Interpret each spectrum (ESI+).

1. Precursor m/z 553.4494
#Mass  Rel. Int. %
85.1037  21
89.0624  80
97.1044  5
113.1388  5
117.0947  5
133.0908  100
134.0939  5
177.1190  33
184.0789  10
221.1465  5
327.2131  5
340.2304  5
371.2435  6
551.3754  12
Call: Tentative composition C28H61N2O8+. Another ion of the same compound would help confirm this. Some main peaks are unassigned, so the spectrum may be mixed. Eluted at 7.3 min.

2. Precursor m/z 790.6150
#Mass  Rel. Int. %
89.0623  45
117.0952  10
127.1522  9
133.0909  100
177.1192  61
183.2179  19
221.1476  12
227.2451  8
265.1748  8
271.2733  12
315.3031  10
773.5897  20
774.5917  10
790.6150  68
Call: Losses from the precursor: NH3 to 773.5897. Eluted at 7.4 min.

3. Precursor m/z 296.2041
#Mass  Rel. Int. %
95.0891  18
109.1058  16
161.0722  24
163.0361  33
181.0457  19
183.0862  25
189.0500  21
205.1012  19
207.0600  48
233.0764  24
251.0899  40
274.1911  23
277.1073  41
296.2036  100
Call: Unassigned. Eluted at 7.5 min.

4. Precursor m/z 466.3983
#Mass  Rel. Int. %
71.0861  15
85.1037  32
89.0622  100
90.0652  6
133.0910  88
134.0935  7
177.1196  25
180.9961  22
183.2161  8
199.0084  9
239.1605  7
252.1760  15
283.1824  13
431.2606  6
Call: Fragments with one fitting formula: 71.0861 C5H11+. Eluted at 7.5 min.

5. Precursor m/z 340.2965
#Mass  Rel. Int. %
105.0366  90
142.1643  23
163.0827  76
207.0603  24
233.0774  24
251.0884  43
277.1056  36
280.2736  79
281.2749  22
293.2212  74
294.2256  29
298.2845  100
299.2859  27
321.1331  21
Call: Losses from the precursor: C2H2O to 298.2845, C2H4O2 to 280.2736. Eluted at 7.5 min.

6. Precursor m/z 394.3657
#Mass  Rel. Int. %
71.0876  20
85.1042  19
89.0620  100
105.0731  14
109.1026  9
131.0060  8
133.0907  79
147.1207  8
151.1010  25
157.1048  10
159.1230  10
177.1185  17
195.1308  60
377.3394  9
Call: Fragments with one fitting formula: 109.1026 C8H13+, 89.0620 C4H9O2+, 71.0876 C5H11+. Eluted at 7.6 min.

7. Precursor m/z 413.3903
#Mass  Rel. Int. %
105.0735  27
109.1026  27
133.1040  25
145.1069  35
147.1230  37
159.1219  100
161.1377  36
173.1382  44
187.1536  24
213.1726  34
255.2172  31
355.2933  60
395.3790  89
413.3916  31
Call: Losses from the precursor: H2O to 395.3790. Fragments with one fitting formula: 109.1026 C8H13+. Eluted at 7.6 min.

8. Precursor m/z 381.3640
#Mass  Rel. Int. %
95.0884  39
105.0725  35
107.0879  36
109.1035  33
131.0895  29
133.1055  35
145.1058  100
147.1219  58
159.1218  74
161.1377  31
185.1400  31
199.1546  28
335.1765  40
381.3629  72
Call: Fragments with one fitting formula: 109.1035 C8H13+, 107.0879 C8H11+. Eluted at 7.6 min.

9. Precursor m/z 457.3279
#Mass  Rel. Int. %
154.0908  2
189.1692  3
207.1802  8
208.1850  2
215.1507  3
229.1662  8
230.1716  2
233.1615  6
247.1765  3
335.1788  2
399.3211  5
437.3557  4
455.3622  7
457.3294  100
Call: The ion at 229.1662 would be the monomer if this is a proton-bound dimer. Eluted at 7.6 min.

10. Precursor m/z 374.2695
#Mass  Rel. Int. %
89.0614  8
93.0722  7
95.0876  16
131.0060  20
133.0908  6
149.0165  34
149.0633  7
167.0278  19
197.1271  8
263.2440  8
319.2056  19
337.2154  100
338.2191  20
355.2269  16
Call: Fragments with one fitting formula: 95.0876 C7H11+, 93.0722 C7H9+, 89.0614 C4H9O2+. Eluted at 7.7 min.

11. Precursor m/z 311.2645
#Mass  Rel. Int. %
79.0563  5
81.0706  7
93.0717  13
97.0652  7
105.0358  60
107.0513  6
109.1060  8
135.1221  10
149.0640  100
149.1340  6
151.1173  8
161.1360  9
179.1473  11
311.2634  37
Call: Fragments with one fitting formula: 93.0717 C7H9+, 79.0563 C6H7+. Eluted at 7.7 min.

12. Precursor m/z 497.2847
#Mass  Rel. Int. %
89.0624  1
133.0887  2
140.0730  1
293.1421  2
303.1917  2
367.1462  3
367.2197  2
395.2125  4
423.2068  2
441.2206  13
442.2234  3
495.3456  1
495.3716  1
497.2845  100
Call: Losses from the precursor: C4H8 to 441.2206. Fragments with one fitting formula: 140.0730 C7H10NO2+. Eluted at 7.7 min.

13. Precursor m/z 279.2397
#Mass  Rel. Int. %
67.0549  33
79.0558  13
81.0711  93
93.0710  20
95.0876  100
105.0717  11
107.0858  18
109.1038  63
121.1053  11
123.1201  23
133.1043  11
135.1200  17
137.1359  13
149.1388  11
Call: Fragments with one fitting formula: 149.1388 C5H17N4O+, 79.0558 C6H7+. Eluted at 7.7 min.

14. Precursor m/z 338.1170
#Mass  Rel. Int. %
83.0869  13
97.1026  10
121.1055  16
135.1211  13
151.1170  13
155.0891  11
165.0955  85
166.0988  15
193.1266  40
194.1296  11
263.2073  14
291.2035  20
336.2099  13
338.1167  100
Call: Formula candidates: C16H18F2N3OS+ (score 0.88, explains 73%). The first would be C16H17F2N3OS as [M+H]+. Under C16H18F2N3OS+: peaks explained: 97.1026 C7H13+, 83.0869 C6H11+. Eluted at 7.7 min.

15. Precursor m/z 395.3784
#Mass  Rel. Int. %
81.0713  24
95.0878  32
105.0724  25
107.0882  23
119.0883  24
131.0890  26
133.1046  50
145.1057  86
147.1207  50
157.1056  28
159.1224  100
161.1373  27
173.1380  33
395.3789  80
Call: Fragments with one fitting formula: 95.0878 C7H11+, 81.0713 C6H9+. Eluted at 7.8 min.

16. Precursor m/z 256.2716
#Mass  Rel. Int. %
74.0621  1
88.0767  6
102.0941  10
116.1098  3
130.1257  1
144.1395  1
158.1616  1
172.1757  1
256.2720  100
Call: No confident match or formula. Eluted at 7.8 min.

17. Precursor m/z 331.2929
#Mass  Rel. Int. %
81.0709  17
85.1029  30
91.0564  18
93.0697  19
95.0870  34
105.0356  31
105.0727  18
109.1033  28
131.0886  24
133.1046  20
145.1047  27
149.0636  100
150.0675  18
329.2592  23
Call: Fragments with one fitting formula: 109.1033 C8H13+, 95.0870 C7H11+, 85.1029 C6H13+, 81.0709 C6H9+. Eluted at 8.0 min.

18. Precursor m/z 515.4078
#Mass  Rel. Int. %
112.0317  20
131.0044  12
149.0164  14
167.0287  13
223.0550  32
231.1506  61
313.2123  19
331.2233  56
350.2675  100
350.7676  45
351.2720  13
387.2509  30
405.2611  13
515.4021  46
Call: Formula candidates: C28H55N2O6+ (score 0.16, explains 71%). Eluted at 8.0 min.

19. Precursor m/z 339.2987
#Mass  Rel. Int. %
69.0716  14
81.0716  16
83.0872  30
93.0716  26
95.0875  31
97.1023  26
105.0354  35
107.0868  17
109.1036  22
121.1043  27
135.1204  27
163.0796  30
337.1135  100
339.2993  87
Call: Fragments with one fitting formula: 109.1036 C8H13+, 107.0868 C8H11+, 97.1023 C7H13+, 95.0875 C7H11+, 93.0716 C7H9+, 83.0872 C6H11+, 81.0716 C6H9+, 69.0716 C5H9+. Eluted at 8.0 min.

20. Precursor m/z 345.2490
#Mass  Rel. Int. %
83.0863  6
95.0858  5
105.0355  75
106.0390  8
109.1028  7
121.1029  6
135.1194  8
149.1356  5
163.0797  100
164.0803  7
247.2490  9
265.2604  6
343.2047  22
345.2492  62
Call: Formula candidates: C19H37O3S+ (score 0.16, explains 55%). Fragments with one fitting formula: 121.1029 C9H13+, 109.1028 C8H13+, 83.0863 C6H11+. Eluted at 8.0 min.

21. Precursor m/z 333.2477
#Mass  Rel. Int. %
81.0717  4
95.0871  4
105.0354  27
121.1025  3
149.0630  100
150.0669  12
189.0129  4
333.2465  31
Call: Formula candidates: C18H37O3S+ (score 0.80, explains 93%). The first would be C18H36O3S as [M+H]+. Under C18H37O3S+: fragments: 149.0630 C6H13O2S+, 95.0871 C7H11+, 81.0717 C6H9+. Eluted at 8.1 min.

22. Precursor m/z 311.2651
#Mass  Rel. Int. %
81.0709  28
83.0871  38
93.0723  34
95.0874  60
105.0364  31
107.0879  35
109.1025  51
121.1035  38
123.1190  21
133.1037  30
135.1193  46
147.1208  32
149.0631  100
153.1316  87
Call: Fragments with one fitting formula: 109.1025 C8H13+, 107.0879 C8H11+, 95.0874 C7H11+, 83.0871 C6H11+, 81.0709 C6H9+. Eluted at 8.1 min.

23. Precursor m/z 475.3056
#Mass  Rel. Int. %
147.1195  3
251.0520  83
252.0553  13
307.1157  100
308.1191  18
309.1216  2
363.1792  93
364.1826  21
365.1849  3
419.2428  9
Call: Ion C28H44O4P+, likely [M+H]+ of C28H43O4P; structure open. Some main peaks are unassigned, so the spectrum may be mixed. Eluted at 8.1 min.

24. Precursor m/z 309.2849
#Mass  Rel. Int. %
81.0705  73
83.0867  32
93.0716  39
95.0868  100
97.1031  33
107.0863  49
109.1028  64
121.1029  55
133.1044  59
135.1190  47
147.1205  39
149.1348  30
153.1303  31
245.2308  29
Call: Fragments with one fitting formula: 109.1028 C8H13+, 97.1031 C7H13+, 95.0868 C7H11+, 93.0716 C7H9+, 83.0867 C6H11+. Eluted at 8.1 min.

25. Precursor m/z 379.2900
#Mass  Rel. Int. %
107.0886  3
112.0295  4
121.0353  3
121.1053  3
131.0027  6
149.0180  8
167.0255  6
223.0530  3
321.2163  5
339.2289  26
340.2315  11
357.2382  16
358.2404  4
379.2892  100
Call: Tentative composition C23H39O4+. This scan alone may not settle the call. Eluted at 8.1 min.

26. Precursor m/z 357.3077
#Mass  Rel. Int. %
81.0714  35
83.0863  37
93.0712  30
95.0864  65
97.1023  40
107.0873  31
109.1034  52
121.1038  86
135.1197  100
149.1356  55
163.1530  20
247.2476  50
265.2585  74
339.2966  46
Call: Losses from the precursor: H2O to 339.2966. Fragments with one fitting formula: 109.1034 C8H13+, 107.0873 C8H11+, 97.1023 C7H13+, 93.0712 C7H9+, 83.0863 C6H11+, 81.0714 C6H9+. Eluted at 8.1 min.

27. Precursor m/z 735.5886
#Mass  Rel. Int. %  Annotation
376.2817  10
376.7836  5
379.2899  100  C23H39O4+
380.2936  24
381.2958  3
Call: Tentative composition C42H80NaO8+. This scan alone may not settle the call. Estimated probability 0.58. Eluted at 8.1 min.

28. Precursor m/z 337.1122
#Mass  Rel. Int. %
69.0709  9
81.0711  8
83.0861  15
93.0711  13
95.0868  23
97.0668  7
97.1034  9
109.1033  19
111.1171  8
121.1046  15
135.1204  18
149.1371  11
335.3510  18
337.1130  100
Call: Fragments with one fitting formula: 111.1171 C8H15+, 109.1033 C8H13+, 97.1034 C7H13+, 95.0868 C7H11+, 93.0711 C7H9+, 83.0861 C6H11+, 81.0711 C6H9+, 69.0709 C5H9+. Eluted at 8.1 min.

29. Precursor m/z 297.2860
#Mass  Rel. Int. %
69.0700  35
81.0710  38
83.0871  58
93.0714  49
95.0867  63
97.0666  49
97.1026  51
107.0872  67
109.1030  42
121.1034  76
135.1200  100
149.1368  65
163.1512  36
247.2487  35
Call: Fragments with one fitting formula: 97.1026 C7H13+, 95.0867 C7H11+, 93.0714 C7H9+, 83.0871 C6H11+, 81.0710 C6H9+, 69.0700 C5H9+. Eluted at 8.1 min.

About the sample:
Species: Homo sapiens
Mass spectrometer: maXis
Preparation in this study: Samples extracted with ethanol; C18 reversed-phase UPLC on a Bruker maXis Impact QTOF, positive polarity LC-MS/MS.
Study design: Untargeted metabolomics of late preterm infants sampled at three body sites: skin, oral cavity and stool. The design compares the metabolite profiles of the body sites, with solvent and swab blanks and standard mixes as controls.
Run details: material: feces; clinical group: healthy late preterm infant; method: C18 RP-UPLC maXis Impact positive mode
